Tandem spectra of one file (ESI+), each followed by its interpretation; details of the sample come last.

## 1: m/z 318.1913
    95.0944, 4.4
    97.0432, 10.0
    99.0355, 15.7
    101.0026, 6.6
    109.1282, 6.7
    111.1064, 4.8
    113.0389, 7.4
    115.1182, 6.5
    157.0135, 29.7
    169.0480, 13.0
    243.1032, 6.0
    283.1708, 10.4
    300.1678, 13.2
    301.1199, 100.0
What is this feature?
Small ions: 113.0389 C9H5+. Eluted at 13.8 min.

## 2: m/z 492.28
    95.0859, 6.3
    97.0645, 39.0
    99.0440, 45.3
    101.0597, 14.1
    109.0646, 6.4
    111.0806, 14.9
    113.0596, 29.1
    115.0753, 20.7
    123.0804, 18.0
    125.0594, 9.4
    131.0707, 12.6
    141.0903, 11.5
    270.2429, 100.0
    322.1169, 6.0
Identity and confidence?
Small ions: 131.0707 C6H11O3+, 125.0594 C7H9O2+, 123.0804 C8H11O+, 115.0753 C6H11O2+, 113.0596 C6H9O2+, 111.0806 C7H11O+, 109.0646 C7H9O+, 101.0597 C5H9O2+, 99.0440 C5H7O2+, 97.0645 C6H9O+, 95.0859 C7H11+. Eluted at 14.0 min.

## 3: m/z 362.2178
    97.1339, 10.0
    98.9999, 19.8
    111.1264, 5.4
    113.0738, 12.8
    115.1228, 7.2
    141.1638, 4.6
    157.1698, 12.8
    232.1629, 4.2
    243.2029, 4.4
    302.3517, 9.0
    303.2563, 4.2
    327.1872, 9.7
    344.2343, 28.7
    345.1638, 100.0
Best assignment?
Small ions: 157.1698 C9H21N2+, 115.1228 C6H15N2+. Eluted at 14.0 min.

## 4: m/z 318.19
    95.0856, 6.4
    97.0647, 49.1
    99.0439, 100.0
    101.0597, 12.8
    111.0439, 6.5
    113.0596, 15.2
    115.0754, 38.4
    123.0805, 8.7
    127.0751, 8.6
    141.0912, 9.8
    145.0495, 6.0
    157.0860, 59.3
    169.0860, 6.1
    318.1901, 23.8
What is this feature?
Small ions: 169.0860 C9H13O3+, 157.0860 C8H13O3+, 145.0495 C6H9O4+, 141.0912 C8H13O2+, 127.0751 C7H11O2+, 123.0805 C8H11O+, 115.0754 C6H11O2+, 113.0596 C6H9O2+, 111.0439 C6H7O2+, 101.0597 C5H9O2+, 99.0439 C5H7O2+, 97.0647 C6H9O+, 95.0856 C7H11+. Eluted at 14.0 min.

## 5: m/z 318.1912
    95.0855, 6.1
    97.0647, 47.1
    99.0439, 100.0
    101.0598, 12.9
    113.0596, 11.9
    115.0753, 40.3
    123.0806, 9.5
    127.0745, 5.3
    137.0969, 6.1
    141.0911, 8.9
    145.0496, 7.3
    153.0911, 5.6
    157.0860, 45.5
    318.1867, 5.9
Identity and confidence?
Small ions: 157.0860 C8H13O3+, 153.0911 C9H13O2+, 145.0496 C6H9O4+, 141.0911 C8H13O2+, 123.0806 C8H11O+, 115.0753 C6H11O2+, 113.0596 C6H9O2+, 101.0598 C5H9O2+, 99.0439 C5H7O2+, 97.0647 C6H9O+, 95.0855 C7H11+. Eluted at 14.2 min.

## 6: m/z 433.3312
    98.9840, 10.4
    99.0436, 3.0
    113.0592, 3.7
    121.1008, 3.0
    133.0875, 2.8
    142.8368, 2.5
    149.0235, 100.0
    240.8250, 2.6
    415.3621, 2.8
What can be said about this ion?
No confident match or formula. Eluted at 14.3 min.

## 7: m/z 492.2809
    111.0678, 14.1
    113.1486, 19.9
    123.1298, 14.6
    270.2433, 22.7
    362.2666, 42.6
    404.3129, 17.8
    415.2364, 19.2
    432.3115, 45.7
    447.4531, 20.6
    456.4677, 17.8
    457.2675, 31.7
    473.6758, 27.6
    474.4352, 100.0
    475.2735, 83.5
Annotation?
No confident match or formula. Eluted at 14.3 min.

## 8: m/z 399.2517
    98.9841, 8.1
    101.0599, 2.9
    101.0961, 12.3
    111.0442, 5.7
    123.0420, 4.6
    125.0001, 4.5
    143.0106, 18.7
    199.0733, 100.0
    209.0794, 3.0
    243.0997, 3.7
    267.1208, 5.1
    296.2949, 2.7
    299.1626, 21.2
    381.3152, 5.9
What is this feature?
Small ions: 111.0442 C6H7O2+, 101.0961 C6H13O+. Eluted at 14.3 min.

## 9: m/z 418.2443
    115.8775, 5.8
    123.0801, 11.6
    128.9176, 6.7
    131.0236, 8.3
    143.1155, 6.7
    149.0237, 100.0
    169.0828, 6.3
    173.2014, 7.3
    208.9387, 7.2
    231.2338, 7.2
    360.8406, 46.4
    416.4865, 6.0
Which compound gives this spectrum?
Small ions: 173.2014 C10H25N2+, 123.0801 C8H11O+. Eluted at 14.4 min.

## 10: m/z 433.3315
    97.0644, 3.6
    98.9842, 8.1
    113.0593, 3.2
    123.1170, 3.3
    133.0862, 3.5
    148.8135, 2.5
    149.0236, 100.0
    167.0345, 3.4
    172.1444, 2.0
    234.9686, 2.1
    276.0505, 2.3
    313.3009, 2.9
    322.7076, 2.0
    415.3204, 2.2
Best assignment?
Unknown. Eluted at 14.4 min.

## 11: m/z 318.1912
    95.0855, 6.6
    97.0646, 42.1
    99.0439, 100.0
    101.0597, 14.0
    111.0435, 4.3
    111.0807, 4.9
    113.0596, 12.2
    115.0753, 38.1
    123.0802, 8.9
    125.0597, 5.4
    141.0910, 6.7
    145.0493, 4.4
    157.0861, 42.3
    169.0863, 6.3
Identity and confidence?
Small ions: 169.0863 C9H13O3+, 157.0861 C8H13O3+, 141.0910 C8H13O2+, 125.0597 C7H9O2+, 123.0802 C8H11O+, 115.0753 C6H11O2+, 113.0596 C6H9O2+, 101.0597 C5H9O2+, 99.0439 C5H7O2+, 97.0646 C6H9O+, 95.0855 C7H11+. Eluted at 14.5 min.

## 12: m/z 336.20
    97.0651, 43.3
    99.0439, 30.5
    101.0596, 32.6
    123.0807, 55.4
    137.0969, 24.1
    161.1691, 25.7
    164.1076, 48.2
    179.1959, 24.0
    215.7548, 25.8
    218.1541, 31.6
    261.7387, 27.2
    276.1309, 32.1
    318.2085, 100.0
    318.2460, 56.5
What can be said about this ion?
Small ions: 123.0807 C8H11O+, 101.0596 C5H9O2+, 99.0439 C5H7O2+, 97.0651 C6H9O+. Eluted at 14.5 min.

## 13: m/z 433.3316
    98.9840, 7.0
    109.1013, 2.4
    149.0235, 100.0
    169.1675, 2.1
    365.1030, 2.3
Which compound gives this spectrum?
Unassigned. Eluted at 14.6 min.

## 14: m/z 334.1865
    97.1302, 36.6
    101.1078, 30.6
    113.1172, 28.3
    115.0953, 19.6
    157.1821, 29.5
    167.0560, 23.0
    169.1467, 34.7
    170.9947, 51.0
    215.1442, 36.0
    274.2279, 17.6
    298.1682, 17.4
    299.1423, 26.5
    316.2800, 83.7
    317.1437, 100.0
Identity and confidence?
Small ions: 167.0560 C6H7N4O2+, 101.1078 C5H13N2+. Eluted at 14.6 min.

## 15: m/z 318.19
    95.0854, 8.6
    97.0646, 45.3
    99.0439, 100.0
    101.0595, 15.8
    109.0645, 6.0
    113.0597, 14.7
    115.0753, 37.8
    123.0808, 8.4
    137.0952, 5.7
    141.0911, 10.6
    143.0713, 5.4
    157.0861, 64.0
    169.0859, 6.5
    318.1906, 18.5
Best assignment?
Small ions: 169.0859 C9H13O3+, 157.0861 C8H13O3+, 141.0911 C8H13O2+, 123.0808 C8H11O+, 115.0753 C6H11O2+, 113.0597 C6H9O2+, 109.0645 C7H9O+, 101.0595 C5H9O2+, 99.0439 C5H7O2+, 97.0646 C6H9O+, 95.0854 C7H11+. Eluted at 14.6 min.

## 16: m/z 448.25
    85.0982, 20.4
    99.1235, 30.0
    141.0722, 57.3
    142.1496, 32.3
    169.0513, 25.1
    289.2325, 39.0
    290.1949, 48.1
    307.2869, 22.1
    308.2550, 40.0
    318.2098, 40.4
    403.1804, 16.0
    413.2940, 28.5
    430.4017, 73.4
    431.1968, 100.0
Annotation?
Small ions: 169.0513 C9H5N4+. Eluted at 14.7 min.

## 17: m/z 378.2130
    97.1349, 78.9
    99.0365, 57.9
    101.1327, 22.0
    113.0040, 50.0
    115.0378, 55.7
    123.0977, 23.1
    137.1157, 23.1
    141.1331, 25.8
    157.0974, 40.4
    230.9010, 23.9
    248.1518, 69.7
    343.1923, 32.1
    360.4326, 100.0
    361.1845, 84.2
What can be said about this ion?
Small ions: 157.0974 C7H13N2O2+, 101.1327 C7H17+. Eluted at 14.8 min.

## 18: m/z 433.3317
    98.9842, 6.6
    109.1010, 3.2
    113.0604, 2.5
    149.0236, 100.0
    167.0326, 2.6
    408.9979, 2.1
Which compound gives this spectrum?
Not annotated. Eluted at 14.8 min.

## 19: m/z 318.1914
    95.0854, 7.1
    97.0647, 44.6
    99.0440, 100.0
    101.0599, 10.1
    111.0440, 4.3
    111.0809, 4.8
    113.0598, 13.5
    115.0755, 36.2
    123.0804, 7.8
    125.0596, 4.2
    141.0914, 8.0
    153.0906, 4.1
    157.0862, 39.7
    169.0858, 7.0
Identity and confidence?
Small ions: 157.0862 C8H13O3+, 141.0914 C8H13O2+, 123.0804 C8H11O+, 115.0755 C6H11O2+, 113.0598 C6H9O2+, 101.0599 C5H9O2+, 99.0440 C5H7O2+, 97.0647 C6H9O+, 95.0854 C7H11+. Eluted at 14.8 min.

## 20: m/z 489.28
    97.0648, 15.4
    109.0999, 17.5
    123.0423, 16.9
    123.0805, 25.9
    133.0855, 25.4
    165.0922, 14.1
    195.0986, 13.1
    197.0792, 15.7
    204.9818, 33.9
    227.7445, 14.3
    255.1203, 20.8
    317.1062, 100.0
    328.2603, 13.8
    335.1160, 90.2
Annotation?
Small ions: 123.0805 C8H11O+, 97.0648 C6H9O+. Eluted at 14.9 min.

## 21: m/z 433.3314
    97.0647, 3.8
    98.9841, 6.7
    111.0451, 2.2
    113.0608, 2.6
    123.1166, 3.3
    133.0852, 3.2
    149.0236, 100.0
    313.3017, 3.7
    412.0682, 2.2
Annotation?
No annotation. Eluted at 15.0 min.

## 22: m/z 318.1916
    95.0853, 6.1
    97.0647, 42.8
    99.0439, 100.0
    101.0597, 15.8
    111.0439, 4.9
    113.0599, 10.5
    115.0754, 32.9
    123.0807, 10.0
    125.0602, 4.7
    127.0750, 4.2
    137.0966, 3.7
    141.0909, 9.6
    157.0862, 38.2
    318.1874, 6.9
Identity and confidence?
Small ions: 157.0862 C8H13O3+, 141.0909 C8H13O2+, 123.0807 C8H11O+, 115.0754 C6H11O2+, 113.0599 C6H9O2+, 101.0597 C5H9O2+, 99.0439 C5H7O2+, 97.0647 C6H9O+, 95.0853 C7H11+. Eluted at 15.1 min.

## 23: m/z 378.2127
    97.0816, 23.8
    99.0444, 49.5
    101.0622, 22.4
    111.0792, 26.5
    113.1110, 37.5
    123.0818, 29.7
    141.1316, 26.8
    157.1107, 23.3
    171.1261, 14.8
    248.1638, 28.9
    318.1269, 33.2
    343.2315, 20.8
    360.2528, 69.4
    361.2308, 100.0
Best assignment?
Small ions: 99.0444 C5H7O2+. Eluted at 15.2 min.

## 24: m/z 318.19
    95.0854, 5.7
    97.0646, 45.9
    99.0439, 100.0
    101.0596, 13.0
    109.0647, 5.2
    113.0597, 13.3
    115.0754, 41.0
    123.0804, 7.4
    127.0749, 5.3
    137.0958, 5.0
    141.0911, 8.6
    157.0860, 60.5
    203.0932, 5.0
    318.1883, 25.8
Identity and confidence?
Small ions: 157.0860 C8H13O3+, 141.0911 C8H13O2+, 123.0804 C8H11O+, 115.0754 C6H11O2+, 113.0597 C6H9O2+, 109.0647 C7H9O+, 101.0596 C5H9O2+, 99.0439 C5H7O2+, 97.0646 C6H9O+, 95.0854 C7H11+. Eluted at 15.2 min.

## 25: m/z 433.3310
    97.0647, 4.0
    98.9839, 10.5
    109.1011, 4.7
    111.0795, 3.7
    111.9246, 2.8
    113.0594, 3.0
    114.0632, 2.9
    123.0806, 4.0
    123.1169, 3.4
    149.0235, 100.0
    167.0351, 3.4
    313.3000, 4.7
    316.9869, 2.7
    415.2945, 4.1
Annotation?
Unassigned. Eluted at 15.3 min.

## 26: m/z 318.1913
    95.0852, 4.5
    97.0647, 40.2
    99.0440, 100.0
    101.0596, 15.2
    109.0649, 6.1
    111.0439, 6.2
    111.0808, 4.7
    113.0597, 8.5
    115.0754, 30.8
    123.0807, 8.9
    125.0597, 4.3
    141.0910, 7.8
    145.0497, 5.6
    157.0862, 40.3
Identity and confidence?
Small ions: 157.0862 C8H13O3+, 145.0497 C6H9O4+, 141.0910 C8H13O2+, 123.0807 C8H11O+, 115.0754 C6H11O2+, 113.0597 C6H9O2+, 111.0439 C6H7O2+, 109.0649 C7H9O+, 101.0596 C5H9O2+, 99.0440 C5H7O2+, 97.0647 C6H9O+. Eluted at 15.4 min.

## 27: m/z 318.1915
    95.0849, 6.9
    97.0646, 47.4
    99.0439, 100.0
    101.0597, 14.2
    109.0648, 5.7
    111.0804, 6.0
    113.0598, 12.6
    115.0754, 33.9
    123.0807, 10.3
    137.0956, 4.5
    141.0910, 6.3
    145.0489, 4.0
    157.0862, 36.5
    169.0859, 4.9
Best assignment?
Small ions: 157.0862 C8H13O3+, 141.0910 C8H13O2+, 123.0807 C8H11O+, 115.0754 C6H11O2+, 113.0598 C6H9O2+, 111.0804 C7H11O+, 109.0648 C7H9O+, 101.0597 C5H9O2+, 99.0439 C5H7O2+, 97.0646 C6H9O+. Eluted at 15.6 min.

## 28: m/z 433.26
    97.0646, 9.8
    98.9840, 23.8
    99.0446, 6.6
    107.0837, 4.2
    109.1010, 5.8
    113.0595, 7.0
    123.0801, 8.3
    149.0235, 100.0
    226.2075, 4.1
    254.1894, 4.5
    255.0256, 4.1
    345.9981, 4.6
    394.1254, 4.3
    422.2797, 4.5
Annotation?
Small ions: 123.0801 C8H11O+, 113.0595 C6H9O2+, 109.1010 C8H13+, 97.0646 C6H9O+. Eluted at 15.7 min.

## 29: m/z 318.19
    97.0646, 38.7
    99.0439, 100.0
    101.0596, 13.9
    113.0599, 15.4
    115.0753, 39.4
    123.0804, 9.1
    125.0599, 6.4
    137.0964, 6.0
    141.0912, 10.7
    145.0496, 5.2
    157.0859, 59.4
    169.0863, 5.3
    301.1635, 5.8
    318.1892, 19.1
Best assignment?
Small ions: 169.0863 C9H13O3+, 157.0859 C8H13O3+, 145.0496 C6H9O4+, 141.0912 C8H13O2+, 137.0964 C9H13O+, 125.0599 C7H9O2+, 123.0804 C8H11O+, 115.0753 C6H11O2+, 113.0599 C6H9O2+, 101.0596 C5H9O2+, 99.0439 C5H7O2+, 97.0646 C6H9O+. Eluted at 15.8 min.

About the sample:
Mass spectrometer: LTQ Velos ETD
This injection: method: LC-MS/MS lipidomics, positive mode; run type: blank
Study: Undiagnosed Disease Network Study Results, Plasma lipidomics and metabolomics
